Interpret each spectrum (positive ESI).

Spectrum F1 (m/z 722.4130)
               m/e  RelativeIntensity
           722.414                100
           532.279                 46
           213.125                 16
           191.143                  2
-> Tentatively Antioxidant TH-1790, Cc1cc(C(C)(C)C)c(O)c(C)c1Cn1c(=O)n(Cc2c(C)cc(C(C)(C)C)c(O)c2C)c(=O)n(Cc2c(C)cc(C(C)(C)C)c(O)c2C)c1=O (C42H57N3O6, [M+Na]+). Class: Benzene and substituted derivatives. (p = 0.57). It comes off at 644 s.
Annotated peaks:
m/z 722.414 C42H57N3NaO6+ precursor
m/z 532.279 C29H39N3NaO5+
m/z 213.125 C13H18NaO+
m/z 191.143 C13H19O+
Ranked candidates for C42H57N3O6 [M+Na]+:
Antioxidant TH-1790, Cc1cc(C(C)(C)C)c(O)c(C)c1Cn1c(=O)n(Cc2c(C)cc(C(C)(C)C)c(O)c2C)c(=O)n(Cc2c(C)cc(C(C)(C)C)c(O)c2C)c1=O: 0.57
CCc1cc(Cn2c(=O)n(Cc3cc(CC)c(O)c(C(C)(C)C)c3)c(=O)n(Cc3cc(CC)c(O)c(C(C)(C)C)c3)c2=O)cc(C(C)(C)C)c1O: 0.04
CC(C)c1cc(Cn2c(=O)n(Cc3cc(C(C)C)c(O)c(C(C)C)c3)c(=O)n(Cc3cc(C(C)C)c(O)c(C(C)C)c3)c2=O)cc(C(C)C)c1O: 0.04
other: 0.35

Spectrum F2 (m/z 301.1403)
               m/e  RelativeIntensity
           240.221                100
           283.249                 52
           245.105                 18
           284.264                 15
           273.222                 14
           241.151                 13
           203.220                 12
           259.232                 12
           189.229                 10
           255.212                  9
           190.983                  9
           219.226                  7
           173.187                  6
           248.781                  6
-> The ion is C16H22NaO4+. Another ion of the same compound would help confirm this. It comes off at 646 s.

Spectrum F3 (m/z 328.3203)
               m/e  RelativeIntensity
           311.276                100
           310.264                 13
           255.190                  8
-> The ion is C20H42NO2+. Much of the strong signal is not assigned to this ion. It comes off at 663 s.

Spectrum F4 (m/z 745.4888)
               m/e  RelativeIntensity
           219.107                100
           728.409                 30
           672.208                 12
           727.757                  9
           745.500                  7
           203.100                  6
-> Best ion formula, uncertain: C44H65N4O6+. Another ion of the same compound would help confirm this. It comes off at 673 s.

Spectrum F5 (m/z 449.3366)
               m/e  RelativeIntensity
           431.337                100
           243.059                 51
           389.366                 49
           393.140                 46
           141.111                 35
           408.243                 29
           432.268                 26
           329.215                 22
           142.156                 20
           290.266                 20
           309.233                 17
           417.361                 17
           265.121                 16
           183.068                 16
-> Best ion formula, uncertain: C26H45N2O4+. This scan alone may not settle the call. Much of the strong signal is not assigned to this ion. It comes off at 675 s.

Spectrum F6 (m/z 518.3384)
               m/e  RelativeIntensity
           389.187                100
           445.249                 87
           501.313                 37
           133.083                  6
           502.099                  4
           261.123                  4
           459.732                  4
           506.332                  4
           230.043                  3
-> Best ion formula, uncertain: C30H49NO4P+. Another ion of the same compound would help confirm this. (p = 0.55). It comes off at 687 s.
Annotated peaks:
m/z 501.313 C30H46O4P+
m/z 445.249 C26H38O4P+
m/z 389.187 C22H30O4P+

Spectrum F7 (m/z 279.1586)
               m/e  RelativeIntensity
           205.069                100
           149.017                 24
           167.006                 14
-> Best ion formula, uncertain: C16H23O4+. Much of the strong signal is not assigned to this ion. It comes off at 691 s.

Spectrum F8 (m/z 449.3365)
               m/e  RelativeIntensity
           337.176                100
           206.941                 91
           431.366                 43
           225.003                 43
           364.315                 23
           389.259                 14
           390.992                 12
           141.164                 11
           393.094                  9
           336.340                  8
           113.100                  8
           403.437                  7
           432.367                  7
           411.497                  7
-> Best ion formula, uncertain: C26H45N2O4+. This scan alone may not settle the call. Much of the strong signal is not assigned to this ion. It comes off at 696 s.

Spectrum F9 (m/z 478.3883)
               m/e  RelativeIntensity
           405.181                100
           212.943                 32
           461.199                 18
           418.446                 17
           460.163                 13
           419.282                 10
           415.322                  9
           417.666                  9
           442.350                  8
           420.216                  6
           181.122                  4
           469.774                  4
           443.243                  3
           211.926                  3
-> Best ion formula, uncertain: C29H52NO4+. Much of the strong signal is not assigned to this ion. It comes off at 703 s.

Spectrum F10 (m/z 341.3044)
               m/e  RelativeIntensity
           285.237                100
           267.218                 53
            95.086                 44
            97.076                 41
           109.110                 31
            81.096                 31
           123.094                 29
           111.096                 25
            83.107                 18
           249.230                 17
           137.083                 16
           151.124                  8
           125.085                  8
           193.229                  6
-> Best ion formula, uncertain: C21H41O3+. This scan alone may not settle the call. Much of the strong signal is not assigned to this ion. It comes off at 711 s.

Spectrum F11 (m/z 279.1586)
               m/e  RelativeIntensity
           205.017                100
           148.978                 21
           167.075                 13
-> The ion is C16H23O4+. This scan alone may not settle the call. Much of the strong signal is not assigned to this ion. It comes off at 713 s.

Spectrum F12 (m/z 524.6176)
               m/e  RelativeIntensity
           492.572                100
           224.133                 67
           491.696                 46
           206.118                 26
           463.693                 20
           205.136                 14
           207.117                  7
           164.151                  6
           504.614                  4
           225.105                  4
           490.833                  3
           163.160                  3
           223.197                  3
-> Reads as inorganic or metal-containing ion. This scan alone may not settle the call. (p = 0.78). It comes off at 714 s.

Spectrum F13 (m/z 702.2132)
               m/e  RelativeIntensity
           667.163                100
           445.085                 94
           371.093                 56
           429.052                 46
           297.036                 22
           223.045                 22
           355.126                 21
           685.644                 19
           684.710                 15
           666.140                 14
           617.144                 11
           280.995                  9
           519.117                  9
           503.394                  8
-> Reads as siloxane background ion. This scan alone may not settle the call. (p = 0.93). It comes off at 723 s.

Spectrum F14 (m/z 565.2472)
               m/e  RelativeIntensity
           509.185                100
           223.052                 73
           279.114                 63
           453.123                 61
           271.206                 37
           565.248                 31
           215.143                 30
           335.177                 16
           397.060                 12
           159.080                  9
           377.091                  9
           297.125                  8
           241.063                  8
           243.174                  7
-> Best ion formula, uncertain: C29H43O7P2+. (p = 0.58). It comes off at 729 s.
Annotated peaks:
m/z 565.248 C29H43O7P2+ precursor
m/z 509.185 C25H35O7P2+
m/z 453.123 C21H27O7P2+
m/z 397.060 C17H19O7P2+
m/z 377.091 C15H23O7P2+
m/z 335.177 C19H28O3P+
m/z 297.125 C15H22O4P+
m/z 279.114 C15H20O3P+
m/z 271.206 C19H27O+
m/z 243.174 C17H23O+
m/z 241.063 C11H14O4P+
m/z 223.052 C11H12O3P+
m/z 215.143 C15H19O+
m/z 159.080 C11H11O+

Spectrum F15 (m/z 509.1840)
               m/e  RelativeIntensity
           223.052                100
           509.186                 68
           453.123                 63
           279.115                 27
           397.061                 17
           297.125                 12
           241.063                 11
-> Reads as metal adduct ion. (p = 0.66). It comes off at 732 s.

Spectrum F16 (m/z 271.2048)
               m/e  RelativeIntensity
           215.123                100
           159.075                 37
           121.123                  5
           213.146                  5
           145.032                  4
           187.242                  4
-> The ion is C19H27O+. This scan alone may not settle the call. Much of the strong signal is not assigned to this ion. It comes off at 737 s.

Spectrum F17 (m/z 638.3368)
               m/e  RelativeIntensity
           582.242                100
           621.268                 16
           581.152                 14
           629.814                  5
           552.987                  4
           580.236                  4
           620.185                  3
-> Best ion formula, uncertain: C33H54NO7P2+. Another ion of the same compound would help confirm this. Much of the strong signal is not assigned to this ion. It comes off at 747 s.

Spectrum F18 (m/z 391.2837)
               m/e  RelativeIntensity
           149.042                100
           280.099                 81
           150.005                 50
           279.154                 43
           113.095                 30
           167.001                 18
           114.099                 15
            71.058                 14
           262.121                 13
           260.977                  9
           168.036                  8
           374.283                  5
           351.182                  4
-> Best ion formula, uncertain: C24H39O4+. Much of the strong signal is not assigned to this ion. It comes off at 750 s.

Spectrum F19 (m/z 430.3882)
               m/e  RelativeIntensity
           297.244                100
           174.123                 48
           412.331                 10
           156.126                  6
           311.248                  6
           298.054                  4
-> The ion is C25H52NO4+. This scan alone may not settle the call. Much of the strong signal is not assigned to this ion. It comes off at 751 s.

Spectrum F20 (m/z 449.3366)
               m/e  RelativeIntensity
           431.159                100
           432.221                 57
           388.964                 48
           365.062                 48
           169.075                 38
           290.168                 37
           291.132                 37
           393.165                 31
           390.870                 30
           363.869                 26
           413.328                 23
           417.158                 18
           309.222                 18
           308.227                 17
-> Best ion formula, uncertain: C26H45N2O4+. This scan alone may not settle the call. Much of the strong signal is not assigned to this ion. It comes off at 752 s.

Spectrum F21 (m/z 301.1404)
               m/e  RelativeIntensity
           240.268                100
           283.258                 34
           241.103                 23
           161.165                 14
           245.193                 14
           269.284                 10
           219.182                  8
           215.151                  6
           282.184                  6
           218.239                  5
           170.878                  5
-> The ion is C16H22NaO4+. This scan alone may not settle the call. It comes off at 755 s.

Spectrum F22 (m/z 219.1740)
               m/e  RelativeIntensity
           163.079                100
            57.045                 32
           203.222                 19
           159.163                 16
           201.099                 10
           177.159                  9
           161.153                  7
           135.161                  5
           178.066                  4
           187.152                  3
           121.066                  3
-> Best ion formula, uncertain: C15H23O+. This scan alone may not settle the call. Much of the strong signal is not assigned to this ion. It comes off at 757 s.

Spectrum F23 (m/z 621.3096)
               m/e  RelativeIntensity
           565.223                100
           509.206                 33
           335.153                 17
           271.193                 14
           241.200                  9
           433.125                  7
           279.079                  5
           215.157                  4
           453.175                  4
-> The ion is C33H51O7P2+. This scan alone may not settle the call. Much of the strong signal is not assigned to this ion. It comes off at 759 s.

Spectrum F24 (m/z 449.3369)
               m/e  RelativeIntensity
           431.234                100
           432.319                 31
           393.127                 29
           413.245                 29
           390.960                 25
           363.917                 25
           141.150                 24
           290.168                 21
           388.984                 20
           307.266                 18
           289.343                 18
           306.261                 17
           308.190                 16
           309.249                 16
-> Best ion formula, uncertain: C26H45N2O4+. This scan alone may not settle the call. Much of the strong signal is not assigned to this ion. It comes off at 784 s.

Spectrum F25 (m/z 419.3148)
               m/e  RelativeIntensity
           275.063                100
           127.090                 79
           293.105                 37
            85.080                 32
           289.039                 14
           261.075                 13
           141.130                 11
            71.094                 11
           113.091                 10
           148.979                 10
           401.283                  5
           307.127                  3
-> The ion is C26H43O4+. This scan alone may not settle the call. Much of the strong signal is not assigned to this ion. It comes off at 805 s.

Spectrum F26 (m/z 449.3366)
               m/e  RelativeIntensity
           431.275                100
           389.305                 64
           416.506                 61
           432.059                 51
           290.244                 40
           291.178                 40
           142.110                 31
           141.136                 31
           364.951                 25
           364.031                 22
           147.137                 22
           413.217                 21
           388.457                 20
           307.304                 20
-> Best ion formula, uncertain: C26H45N2O4+. This scan alone may not settle the call. Much of the strong signal is not assigned to this ion. It comes off at 810 s.

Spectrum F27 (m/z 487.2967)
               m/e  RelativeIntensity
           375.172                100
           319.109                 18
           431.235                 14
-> Tentatively CC(C)(C)c1cc2c(c(C(C)(C)C)c1)OP(=O)(O)Oc1c(cc(C(C)(C)C)cc1C(C)(C)C)C2 (C29H43O4P, [M+H]+). Class: Organic phosphoric acids and derivatives. (p = 0.54). It comes off at 814 s.
Annotated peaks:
m/z 431.235 C25H36O4P+
m/z 375.172 C21H28O4P+
m/z 319.109 C17H20O4P+
Ranked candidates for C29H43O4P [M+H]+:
CC(C)(C)c1cc2c(c(C(C)(C)C)c1)OP(=O)(O)Oc1c(cc(C(C)(C)C)cc1C(C)(C)C)C2: 0.54
CC(C)(C)c1ccc2c(C(C)(C)C)c1Cc1c(C(C)(C)C)ccc(c1C(C)(C)C)OP(=O)(O)O2: 0.04
COP1(=O)Oc2c(cc(C(C)(C)C)cc2C(C)(C)C)-c2cc(C(C)(C)C)cc(C(C)(C)C)c2O1: 0.04
CC(C)(C)c1cc2c(c(C(C)(C)C)c1)Cc1c(cc(C(C)(C)C)cc1C(C)(C)C)OP(=O)(O)O2: 0.04
other: 0.34

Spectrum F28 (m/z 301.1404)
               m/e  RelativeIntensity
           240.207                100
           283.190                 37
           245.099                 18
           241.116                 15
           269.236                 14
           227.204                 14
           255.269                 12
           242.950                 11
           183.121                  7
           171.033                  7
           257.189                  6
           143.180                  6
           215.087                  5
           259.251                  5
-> Best ion formula, uncertain: C16H22NaO4+. Another ion of the same compound would help confirm this. It comes off at 818 s.

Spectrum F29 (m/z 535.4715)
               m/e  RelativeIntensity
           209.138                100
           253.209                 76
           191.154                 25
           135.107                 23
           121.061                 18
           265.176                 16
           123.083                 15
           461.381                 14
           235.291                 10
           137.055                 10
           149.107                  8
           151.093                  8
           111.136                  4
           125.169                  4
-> The ion is C34H63O4+. This scan alone may not settle the call. It comes off at 827 s.

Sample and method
Species: Homo sapiens
Acquired on: LTQ Velos ETD
Sample metadata: method: lipidomics LC-MS/MS positive mode; clinical group: reference population (no known metabolic disease); material: cerebrospinal fluid
Project: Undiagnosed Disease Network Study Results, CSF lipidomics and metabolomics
